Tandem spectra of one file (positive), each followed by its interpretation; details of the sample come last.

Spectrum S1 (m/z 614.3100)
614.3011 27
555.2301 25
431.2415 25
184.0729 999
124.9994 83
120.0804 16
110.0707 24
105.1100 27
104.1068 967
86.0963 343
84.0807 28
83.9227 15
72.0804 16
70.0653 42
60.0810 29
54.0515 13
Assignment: Best ion formula, uncertain: C30H49NO10P+. Likely class: Glycerophospholipids. Estimated probability 0.90. Eluted at 3.8 min.
Peak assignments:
- 614.3011 = precursor
- 184.0729 = C5H15NO4P+
- 124.9994 = C2H6O4P+
- 104.1068 = C5H14NO+
- 86.0963 = C5H12N+
- 70.0653 = C4H8N+

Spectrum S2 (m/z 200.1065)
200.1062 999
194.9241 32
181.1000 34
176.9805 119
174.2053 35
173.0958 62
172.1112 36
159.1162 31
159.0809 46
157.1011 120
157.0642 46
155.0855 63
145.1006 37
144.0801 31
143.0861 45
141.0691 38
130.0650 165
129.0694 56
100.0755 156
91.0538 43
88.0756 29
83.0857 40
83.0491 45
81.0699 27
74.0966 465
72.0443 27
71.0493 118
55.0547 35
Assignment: The ion is C13H14NO+. Estimated probability 0.96. Eluted at 3.8 min.
Peak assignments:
- 200.1062 = precursor
- 173.0958 = C12H13O+
- 172.1112 = C12H14N+
- 159.0809 = C11H11O+
- 157.1011 = C12H13+
- 157.0642 = C11H9O+
- 155.0855 = C12H11+
- 145.1006 = C11H13+
- 144.0801 = C10H10N+
- 143.0861 = C11H11+
- 141.0691 = C11H9+
- 130.0650 = C9H8N+
- 129.0694 = C10H9+
- 100.0755 = C5H10NO+
- 91.0538 = C7H7+
- 83.0491 = C5H7O+
- 81.0699 = C6H9+
- 72.0443 = C3H6NO+
- 71.0493 = C4H7O+
- 55.0547 = C4H7+
Possible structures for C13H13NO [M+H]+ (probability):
- 4-oxo-1-phenylcyclohexane-1-carbonitrile, N#CC1(c2ccccc2)CCC(=O)CC1 0.07
- 5-(1H-indol-3-yl)pent-1-en-3-one, C=CC(=O)CCc1c[nH]c2ccccc12 0.04
- something else 0.89

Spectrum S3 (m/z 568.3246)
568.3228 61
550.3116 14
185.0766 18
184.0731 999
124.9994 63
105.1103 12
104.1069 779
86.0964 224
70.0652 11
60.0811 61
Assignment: A weak lead: PC 18:1;O2, C26H50NO10P, [M+H]+. Estimated probability 0.84. Eluted at 3.9 min.
Peak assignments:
- 568.3228 = precursor
- 184.0731 = C5H15NO4P+
- 124.9994 = C2H6O4P+
- 104.1069 = C5H14NO+
- 86.0964 = C5H12N+
- 60.0811 = C3H10N+

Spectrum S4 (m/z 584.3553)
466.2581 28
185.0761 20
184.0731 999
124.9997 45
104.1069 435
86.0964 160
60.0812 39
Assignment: Small ions: 104.1069 C5H14NO+, 86.0964 C5H12N+. Eluted at 4.0 min.

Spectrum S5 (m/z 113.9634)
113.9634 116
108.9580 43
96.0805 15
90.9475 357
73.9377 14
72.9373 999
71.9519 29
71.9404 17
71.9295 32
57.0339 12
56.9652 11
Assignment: Reads as inorganic or metal-containing ion. Estimated probability 0.80. Eluted at 4.0 min.

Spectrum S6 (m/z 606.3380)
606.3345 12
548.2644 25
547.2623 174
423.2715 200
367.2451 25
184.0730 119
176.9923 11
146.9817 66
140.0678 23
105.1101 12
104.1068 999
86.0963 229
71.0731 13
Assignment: Small ions: 104.1068 C5H14NO+, 86.0963 C5H12N+. Eluted at 4.1 min.

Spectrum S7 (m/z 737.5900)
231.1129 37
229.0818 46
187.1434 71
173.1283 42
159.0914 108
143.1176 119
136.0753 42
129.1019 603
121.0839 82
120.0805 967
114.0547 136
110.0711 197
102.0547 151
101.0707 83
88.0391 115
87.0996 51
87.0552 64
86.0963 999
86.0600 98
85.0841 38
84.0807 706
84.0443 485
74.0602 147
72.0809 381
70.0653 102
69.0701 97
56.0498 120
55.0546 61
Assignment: Small ions: 159.0914 C10H11N2+, 143.1176 C7H15N2O+, 129.1019 C6H13N2O+, 120.0805 C8H10N+, 114.0547 C5H8NO2+, 110.0711 C5H8N3+, 102.0547 C4H8NO2+, 101.0707 C4H9N2O+, 88.0391 C3H6NO2+, 87.0552 C3H7N2O+, 86.0963 C5H12N+, 86.0600 C4H8NO+, 84.0807 C5H10N+, 84.0443 C4H6NO+, 74.0602 C3H8NO+, 72.0809 C4H10N+, 70.0653 C4H8N+, 69.0701 C5H9+, 56.0498 C3H6N+, 55.0546 C4H7+. Eluted at 4.2 min.

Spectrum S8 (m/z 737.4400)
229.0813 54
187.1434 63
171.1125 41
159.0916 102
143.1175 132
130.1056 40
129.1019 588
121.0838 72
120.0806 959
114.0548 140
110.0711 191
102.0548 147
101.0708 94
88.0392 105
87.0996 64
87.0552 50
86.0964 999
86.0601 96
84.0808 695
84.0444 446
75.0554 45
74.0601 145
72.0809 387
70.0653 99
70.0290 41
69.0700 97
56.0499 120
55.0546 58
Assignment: Small ions: 159.0916 C10H11N2+, 143.1175 C7H15N2O+, 129.1019 C6H13N2O+, 120.0806 C8H10N+, 114.0548 C5H8NO2+, 110.0711 C5H8N3+, 102.0548 C4H8NO2+, 101.0708 C4H9N2O+, 88.0392 C3H6NO2+, 87.0552 C3H7N2O+, 86.0964 C5H12N+, 86.0601 C4H8NO+, 84.0808 C5H10N+, 84.0444 C4H6NO+, 74.0601 C3H8NO+, 72.0809 C4H10N+, 70.0653 C4H8N+, 69.0700 C5H9+, 56.0499 C3H6N+, 55.0546 C4H7+. Eluted at 4.2 min.

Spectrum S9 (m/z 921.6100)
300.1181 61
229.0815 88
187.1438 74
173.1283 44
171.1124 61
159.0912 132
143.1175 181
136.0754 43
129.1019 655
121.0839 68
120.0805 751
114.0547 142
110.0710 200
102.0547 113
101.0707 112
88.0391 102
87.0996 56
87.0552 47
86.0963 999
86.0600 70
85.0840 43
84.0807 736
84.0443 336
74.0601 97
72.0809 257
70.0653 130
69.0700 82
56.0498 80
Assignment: Small ions: 171.1124 C8H15N2O2+, 159.0912 C10H11N2+, 143.1175 C7H15N2O+, 129.1019 C6H13N2O+, 120.0805 C8H10N+, 114.0547 C5H8NO2+, 110.0710 C5H8N3+, 102.0547 C4H8NO2+, 101.0707 C4H9N2O+, 88.0391 C3H6NO2+, 86.0963 C5H12N+, 86.0600 C4H8NO+, 84.0807 C5H10N+, 84.0443 C4H6NO+, 74.0601 C3H8NO+, 72.0809 C4H10N+, 70.0653 C4H8N+, 69.0700 C5H9+, 56.0498 C3H6N+. Eluted at 4.2 min.

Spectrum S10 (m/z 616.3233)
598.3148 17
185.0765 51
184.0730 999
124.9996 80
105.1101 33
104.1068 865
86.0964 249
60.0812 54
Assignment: A weak lead: LPC 22:6;O3, C30H50NO10P, [M+H]+. Estimated probability 0.67. Eluted at 4.3 min.
Peak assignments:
- 184.0730 = C5H15NO4P+
- 124.9996 = C2H6O4P+
- 104.1068 = C5H14NO+
- 86.0964 = C5H12N+
- 60.0812 = C3H10N+

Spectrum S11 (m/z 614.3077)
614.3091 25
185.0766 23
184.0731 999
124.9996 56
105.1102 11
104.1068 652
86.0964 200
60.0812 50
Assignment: Best ion formula, uncertain: C30H49NO10P+. Likely class: Glycerophospholipids. Estimated probability 0.90. Eluted at 4.3 min.
Peak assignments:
- 614.3091 = precursor
- 184.0731 = C5H15NO4P+
- 124.9996 = C2H6O4P+
- 104.1068 = C5H14NO+
- 86.0964 = C5H12N+
- 60.0812 = C3H10N+

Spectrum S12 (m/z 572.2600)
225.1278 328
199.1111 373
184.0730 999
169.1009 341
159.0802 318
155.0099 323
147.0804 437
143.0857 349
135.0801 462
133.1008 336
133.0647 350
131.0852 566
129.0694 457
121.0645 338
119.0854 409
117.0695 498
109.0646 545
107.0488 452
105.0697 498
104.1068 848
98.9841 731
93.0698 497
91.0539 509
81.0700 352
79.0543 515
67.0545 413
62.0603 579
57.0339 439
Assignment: Formula candidates: C27H43NO10P+ (score 0.65, explains 100%); C32H39NNaO7+ (score 0.14, explains 100%). Under C27H43NO10P+: peaks explained: 225.1278 C16H17O+, 199.1111 C14H15O+, 184.0730 C5H15NO4P+, 169.1009 C13H13+, 159.0802 C11H11O+, 155.0099 C3H8O5P+, 147.0804 C10H11O+, 143.0857 C11H11+, 135.0801 C9H11O+, 133.1008 C10H13+, 133.0647 C9H9O+, 131.0852 C10H11+, 129.0694 C10H9+, 121.0645 C8H9O+, 119.0854 C9H11+, 117.0695 C9H9+, 109.0646 C7H9O+, 107.0488 C7H7O+, 105.0697 C8H9+, 104.1068 C5H14NO+, 98.9841 H4O4P+, 93.0698 C7H9+, 91.0539 C7H7+, 81.0700 C6H9+, 79.0543 C6H7+, 67.0545 C5H7+, 62.0603 C2H8NO+, 57.0339 C3H5O+. Eluted at 4.4 min.

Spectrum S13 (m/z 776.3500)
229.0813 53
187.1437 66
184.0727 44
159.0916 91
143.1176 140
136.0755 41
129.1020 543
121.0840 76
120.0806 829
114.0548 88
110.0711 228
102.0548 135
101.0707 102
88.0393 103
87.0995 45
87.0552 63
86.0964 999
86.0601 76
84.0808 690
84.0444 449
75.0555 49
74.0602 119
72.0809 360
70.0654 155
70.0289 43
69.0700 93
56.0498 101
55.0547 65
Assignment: Small ions: 159.0916 C10H11N2+, 143.1176 C7H15N2O+, 129.1020 C6H13N2O+, 120.0806 C8H10N+, 114.0548 C5H8NO2+, 110.0711 C5H8N3+, 102.0548 C4H8NO2+, 101.0707 C4H9N2O+, 88.0393 C3H6NO2+, 87.0552 C3H7N2O+, 86.0964 C5H12N+, 86.0601 C4H8NO+, 84.0808 C5H10N+, 84.0444 C4H6NO+, 74.0602 C3H8NO+, 72.0809 C4H10N+, 70.0654 C4H8N+, 69.0700 C5H9+, 56.0498 C3H6N+, 55.0547 C4H7+. Eluted at 4.5 min.

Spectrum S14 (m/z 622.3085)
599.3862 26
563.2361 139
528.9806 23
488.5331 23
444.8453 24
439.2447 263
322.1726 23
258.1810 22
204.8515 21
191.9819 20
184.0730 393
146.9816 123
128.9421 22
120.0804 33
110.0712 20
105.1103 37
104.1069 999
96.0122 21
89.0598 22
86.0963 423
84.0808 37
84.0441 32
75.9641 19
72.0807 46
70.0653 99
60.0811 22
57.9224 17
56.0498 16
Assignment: A weak lead: PC 22:5;O, C30H50NO9P, [M+Na]+. Estimated probability 0.61. Eluted at 4.5 min.
Peak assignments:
- 563.2361 = C27H41NaO9P+
- 146.9816 = C2H5NaO4P+
- 104.1069 = C5H14NO+
- 86.0963 = C5H12N+
- 72.0807 = C4H10N+
- 70.0653 = C4H8N+

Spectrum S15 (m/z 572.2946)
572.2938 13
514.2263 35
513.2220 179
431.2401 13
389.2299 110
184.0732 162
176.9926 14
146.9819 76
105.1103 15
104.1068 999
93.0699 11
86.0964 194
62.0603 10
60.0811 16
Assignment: Best ion formula, uncertain: C26H48NNaO9P+. Estimated probability 0.56. Eluted at 4.6 min.
Peak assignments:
- 572.2938 = precursor
- 513.2220 = C23H39NaO9P+
- 146.9819 = C2H5NaO4P+
- 104.1068 = C5H14NO+
- 86.0964 = C5H12N+

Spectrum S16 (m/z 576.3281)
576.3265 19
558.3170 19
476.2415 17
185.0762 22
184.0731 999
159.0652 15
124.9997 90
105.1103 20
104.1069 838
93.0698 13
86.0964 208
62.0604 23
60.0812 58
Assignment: C28H51NO9P+; most likely C28H50NO9P as [M+H]+. No structure assigned. Likely class: Glycerophospholipids. Estimated probability 0.98. Eluted at 4.7 min.
Peak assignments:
- 576.3265 = precursor
- 184.0731 = C5H15NO4P+
- 124.9997 = C2H6O4P+
- 104.1069 = C5H14NO+
- 86.0964 = C5H12N+
- 60.0812 = C3H10N+

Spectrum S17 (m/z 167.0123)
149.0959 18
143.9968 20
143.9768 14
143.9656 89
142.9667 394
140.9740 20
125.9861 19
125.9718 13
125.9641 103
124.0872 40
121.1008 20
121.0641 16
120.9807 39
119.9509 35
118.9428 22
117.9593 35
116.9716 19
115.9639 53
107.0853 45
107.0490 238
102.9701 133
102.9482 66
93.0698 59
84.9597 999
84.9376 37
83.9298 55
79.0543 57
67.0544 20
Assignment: Reads as inorganic or metal-containing ion. Estimated probability 0.80. Eluted at 4.7 min.

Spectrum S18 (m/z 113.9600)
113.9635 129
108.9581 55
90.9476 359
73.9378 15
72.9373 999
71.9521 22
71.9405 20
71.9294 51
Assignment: Reads as inorganic or metal-containing ion. Estimated probability 0.80. Eluted at 4.7 min.

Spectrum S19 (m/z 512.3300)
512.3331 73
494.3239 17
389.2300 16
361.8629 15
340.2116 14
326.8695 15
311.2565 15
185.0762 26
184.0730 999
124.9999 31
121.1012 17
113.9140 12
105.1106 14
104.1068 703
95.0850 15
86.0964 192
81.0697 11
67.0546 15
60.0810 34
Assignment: Small ions: 104.1068 C5H14NO+, 86.0964 C5H12N+. Eluted at 4.8 min.

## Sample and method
Species: Mus musculus
Instrument: Q Exactive
Study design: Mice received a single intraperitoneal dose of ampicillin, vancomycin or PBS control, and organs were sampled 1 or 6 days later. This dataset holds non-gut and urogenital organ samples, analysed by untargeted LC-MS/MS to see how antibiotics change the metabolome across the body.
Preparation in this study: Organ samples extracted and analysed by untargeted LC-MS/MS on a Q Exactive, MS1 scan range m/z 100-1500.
Material: heart
Sex: female
Project: ABX 3D Mouse Plates 22-28
